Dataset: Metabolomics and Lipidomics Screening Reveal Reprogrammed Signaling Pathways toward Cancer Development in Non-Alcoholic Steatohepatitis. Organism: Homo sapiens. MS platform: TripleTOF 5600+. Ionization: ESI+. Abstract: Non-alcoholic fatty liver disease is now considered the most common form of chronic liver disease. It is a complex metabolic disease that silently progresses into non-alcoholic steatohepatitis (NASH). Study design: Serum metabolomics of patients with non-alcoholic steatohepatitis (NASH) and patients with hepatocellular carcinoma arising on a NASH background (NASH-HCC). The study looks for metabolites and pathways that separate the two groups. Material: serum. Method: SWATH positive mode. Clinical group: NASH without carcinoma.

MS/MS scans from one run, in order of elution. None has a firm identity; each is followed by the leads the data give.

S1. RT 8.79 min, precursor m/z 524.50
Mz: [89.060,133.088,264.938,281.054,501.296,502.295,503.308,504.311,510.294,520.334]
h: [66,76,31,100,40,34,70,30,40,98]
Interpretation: Reads as siloxane background ion. This scan alone may not settle the call.

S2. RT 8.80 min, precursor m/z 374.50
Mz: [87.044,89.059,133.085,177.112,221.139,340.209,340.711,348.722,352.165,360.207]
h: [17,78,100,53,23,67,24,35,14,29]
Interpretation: Reads as siloxane background ion. This scan alone may not settle the call.

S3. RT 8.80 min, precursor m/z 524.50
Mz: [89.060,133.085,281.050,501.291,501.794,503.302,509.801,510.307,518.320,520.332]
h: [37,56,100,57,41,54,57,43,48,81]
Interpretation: Reads as siloxane background ion. This scan alone may not settle the call.

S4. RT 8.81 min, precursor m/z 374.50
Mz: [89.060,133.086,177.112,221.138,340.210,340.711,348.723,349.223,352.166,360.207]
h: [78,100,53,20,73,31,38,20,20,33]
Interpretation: Reads as siloxane background ion. This scan alone may not settle the call.

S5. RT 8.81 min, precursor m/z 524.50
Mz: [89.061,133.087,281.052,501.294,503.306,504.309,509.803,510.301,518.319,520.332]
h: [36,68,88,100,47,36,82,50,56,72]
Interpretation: Reads as siloxane background ion. This scan alone may not settle the call.

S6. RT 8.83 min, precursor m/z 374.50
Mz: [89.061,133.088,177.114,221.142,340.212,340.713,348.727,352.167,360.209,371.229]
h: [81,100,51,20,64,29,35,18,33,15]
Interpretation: Reads as siloxane background ion. This scan alone may not settle the call.

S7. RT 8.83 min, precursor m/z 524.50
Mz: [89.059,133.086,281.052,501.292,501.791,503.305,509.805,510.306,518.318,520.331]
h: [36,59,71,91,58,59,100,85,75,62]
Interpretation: Reads as siloxane background ion. This scan alone may not settle the call.

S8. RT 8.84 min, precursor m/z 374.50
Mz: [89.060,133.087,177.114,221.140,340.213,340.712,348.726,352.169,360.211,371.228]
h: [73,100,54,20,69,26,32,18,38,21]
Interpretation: Reads as siloxane background ion. This scan alone may not settle the call.

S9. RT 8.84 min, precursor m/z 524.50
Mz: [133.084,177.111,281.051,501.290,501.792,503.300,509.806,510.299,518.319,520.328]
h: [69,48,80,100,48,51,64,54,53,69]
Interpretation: Reads as siloxane background ion. This scan alone may not settle the call.

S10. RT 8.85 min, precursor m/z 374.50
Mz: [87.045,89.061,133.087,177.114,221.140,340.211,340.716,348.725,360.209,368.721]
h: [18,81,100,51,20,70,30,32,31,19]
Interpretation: Reads as siloxane background ion. This scan alone may not settle the call.

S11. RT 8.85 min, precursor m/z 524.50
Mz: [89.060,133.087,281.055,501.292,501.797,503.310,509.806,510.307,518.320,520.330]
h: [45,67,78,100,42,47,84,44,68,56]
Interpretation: Reads as siloxane background ion. This scan alone may not settle the call.

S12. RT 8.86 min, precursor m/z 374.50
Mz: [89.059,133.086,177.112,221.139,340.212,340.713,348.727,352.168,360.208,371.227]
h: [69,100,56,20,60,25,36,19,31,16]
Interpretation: Reads as siloxane background ion. This scan alone may not settle the call.

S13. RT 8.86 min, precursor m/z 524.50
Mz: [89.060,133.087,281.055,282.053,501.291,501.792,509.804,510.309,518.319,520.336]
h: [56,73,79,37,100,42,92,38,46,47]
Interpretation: Reads as siloxane background ion. This scan alone may not settle the call.

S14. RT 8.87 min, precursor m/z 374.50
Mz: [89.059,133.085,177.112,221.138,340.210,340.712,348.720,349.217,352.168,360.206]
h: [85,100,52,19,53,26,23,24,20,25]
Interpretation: Reads as siloxane background ion. This scan alone may not settle the call.

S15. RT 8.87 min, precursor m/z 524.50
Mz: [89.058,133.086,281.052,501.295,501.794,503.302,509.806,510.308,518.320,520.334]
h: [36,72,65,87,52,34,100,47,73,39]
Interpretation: Reads as siloxane background ion. This scan alone may not settle the call.

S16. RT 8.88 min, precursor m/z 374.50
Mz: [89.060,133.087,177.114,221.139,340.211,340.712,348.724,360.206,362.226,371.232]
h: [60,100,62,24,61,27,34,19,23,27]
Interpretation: Reads as siloxane background ion. This scan alone may not settle the call.

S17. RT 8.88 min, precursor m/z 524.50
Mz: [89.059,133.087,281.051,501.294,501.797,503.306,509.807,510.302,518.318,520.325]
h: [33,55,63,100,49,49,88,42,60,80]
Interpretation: Reads as siloxane background ion. This scan alone may not settle the call.

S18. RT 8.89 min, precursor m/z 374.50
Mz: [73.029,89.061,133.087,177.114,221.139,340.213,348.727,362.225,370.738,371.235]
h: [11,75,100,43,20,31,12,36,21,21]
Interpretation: Reads as siloxane background ion. This scan alone may not settle the call.

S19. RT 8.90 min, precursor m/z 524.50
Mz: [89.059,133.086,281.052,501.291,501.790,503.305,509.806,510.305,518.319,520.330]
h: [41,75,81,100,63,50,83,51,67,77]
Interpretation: Reads as siloxane background ion. This scan alone may not settle the call.

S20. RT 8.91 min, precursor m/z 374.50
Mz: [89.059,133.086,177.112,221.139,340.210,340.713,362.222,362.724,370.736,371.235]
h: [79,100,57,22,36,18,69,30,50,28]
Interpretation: Reads as siloxane background ion. This scan alone may not settle the call.

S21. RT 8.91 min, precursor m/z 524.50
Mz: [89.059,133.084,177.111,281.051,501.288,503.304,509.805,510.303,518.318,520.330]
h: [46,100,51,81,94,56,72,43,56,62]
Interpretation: Reads as siloxane background ion. This scan alone may not settle the call.

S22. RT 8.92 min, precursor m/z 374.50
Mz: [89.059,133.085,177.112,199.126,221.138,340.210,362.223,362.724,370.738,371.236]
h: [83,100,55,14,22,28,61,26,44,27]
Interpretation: Reads as siloxane background ion. This scan alone may not settle the call.

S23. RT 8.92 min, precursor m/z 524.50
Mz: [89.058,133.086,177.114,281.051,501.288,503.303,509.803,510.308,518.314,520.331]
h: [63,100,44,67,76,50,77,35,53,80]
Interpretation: Reads as siloxane background ion. This scan alone may not settle the call.

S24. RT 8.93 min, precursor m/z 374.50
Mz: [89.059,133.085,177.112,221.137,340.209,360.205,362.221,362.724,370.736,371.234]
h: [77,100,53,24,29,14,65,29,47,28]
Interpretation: Reads as siloxane background ion. This scan alone may not settle the call.

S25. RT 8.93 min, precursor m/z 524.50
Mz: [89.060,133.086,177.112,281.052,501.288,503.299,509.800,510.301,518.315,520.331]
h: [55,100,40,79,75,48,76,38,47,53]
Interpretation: Reads as siloxane background ion. This scan alone may not settle the call.

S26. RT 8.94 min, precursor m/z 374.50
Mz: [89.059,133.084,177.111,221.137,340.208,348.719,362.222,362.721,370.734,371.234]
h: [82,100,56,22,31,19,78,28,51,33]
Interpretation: Reads as siloxane background ion. This scan alone may not settle the call.

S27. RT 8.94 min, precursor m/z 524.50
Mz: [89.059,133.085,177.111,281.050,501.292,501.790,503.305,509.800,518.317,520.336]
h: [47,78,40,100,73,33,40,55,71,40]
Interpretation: Reads as siloxane background ion. This scan alone may not settle the call.

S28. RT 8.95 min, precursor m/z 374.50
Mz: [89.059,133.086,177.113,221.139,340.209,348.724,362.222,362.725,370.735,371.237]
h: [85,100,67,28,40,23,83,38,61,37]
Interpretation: Reads as siloxane background ion. This scan alone may not settle the call.

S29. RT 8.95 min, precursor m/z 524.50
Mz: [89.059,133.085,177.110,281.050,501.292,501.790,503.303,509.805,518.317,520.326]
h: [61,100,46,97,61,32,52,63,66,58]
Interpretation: Reads as siloxane background ion. This scan alone may not settle the call.

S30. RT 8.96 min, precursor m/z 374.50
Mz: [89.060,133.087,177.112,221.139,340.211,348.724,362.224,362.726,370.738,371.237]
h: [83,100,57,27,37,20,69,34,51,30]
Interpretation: Reads as siloxane background ion. This scan alone may not settle the call.
